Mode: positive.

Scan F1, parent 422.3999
# Dominant (60-100%)
324.3264 [C21H42NO+ loss of C6H10O] 422.3990 [C27H52NO2+ precursor]
# Major (25-60%)
96.0448 [C5H6NO+] 170.1183 [C9H16NO2+] 348.3272 [C23H42NO+ loss of C4H10O] 405.3975
# Minor (5-25%)
139.1114 [C9H15O+] 143.1056 [C8H15O2+] 152.1061 [C9H14NO+] 153.1143 306.3168 325.3298 349.3290 380.4294 404.3892 [C27H50NO+ loss of H2O] 406.3990
# Trace (0-5%)
97.0483 166.1230 [C10H16NO+]
Assignment: Ion formula probably C27H52NO2+. Estimated probability 0.65. It comes off at 629 s.

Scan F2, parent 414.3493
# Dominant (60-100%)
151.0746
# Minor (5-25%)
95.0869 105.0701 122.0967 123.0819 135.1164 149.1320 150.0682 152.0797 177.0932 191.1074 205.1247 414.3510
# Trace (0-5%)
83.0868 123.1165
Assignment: Fragments with one fitting formula: 149.1320 C11H17+, 135.1164 C10H15+, 122.0967 C8H12N+, 105.0701 C8H9+. It comes off at 630 s.

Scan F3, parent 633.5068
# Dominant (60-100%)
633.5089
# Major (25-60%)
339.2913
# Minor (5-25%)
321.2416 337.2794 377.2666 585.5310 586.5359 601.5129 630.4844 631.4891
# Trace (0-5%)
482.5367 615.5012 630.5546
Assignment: Ion formula probably C39H69O6+. Another ion of the same compound would help confirm this. It comes off at 662 s.

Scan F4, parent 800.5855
# Dominant (60-100%)
184.0736 [C5H15NO4P+]
# Minor (5-25%)
185.0777 337.2734 [C21H37O3+] 339.2914 [C24H37N+•] 521.3104 523.3264 524.3272 800.5836 [C44H83NO9P+ precursor]
# Trace (0-5%)
146.9811 522.3102 743.4620
Assignment: Probably PC 36:3;O, C44H82NO9P, as [M+H]+. Estimated probability 0.88. It comes off at 675 s.

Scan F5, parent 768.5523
# Dominant (60-100%)
599.5021 [C39H67O4+]
# Major (25-60%)
600.5065
# Minor (5-25%)
170.0575 [C4H13NO4P+] 171.0273 184.0728 [C5H15NO4P+] 263.2362 [C18H31O+] 601.5076
Assignment: Tentatively CCCCCC=CCC=CCCCCCCCC(=O)OCC(COP(=O)(O)OCCN(C)C)OC(=O)CCCCCCCC=CCC=CCCCCC or a related isomer (C43H78NO8P, [M+H]+). Class: Glycerophospholipids. Estimated probability 0.62. It comes off at 678 s.
Chance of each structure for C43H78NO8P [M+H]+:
CCCCCC=CCC=CCCCCCCCC(=O)OCC(COP(=O)(O)OCCN(C)C)OC(=O)CCCCCCCC=CCC=CCCCCC: 62%
not listed: 38%

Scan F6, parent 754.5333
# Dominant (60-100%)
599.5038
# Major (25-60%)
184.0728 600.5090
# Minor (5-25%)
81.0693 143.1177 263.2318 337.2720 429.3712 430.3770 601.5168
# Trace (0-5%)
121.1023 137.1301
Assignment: Fragments with one fitting formula: 143.1177 C7H15N2O+, 81.0693 C6H9+. It comes off at 685 s.

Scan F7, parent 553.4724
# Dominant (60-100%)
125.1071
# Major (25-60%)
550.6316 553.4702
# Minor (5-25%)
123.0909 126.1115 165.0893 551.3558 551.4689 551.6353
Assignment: Fragments with one fitting formula: 125.1071 C7H13N2+, 123.0909 C7H11N2+. It comes off at 691 s.

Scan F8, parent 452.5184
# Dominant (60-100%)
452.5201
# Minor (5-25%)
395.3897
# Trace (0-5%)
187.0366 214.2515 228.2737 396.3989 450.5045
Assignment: Ion formula probably C31H66N+. This scan alone may not settle the call. It comes off at 778 s.

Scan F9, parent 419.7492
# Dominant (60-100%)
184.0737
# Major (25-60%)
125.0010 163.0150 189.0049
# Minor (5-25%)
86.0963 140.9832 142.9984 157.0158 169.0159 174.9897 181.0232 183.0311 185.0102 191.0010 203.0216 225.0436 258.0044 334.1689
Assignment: Fragments with one fitting formula: 86.0963 C5H12N+. It comes off at 791 s.

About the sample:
Source given for the study: food metagenome
Mass spectrometer: maXis
Food type: Peanut_butter_reduced_sugar
Setting: food
Method: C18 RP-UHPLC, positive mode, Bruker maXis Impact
Material: peanut butter
Extract: ethanol
Project: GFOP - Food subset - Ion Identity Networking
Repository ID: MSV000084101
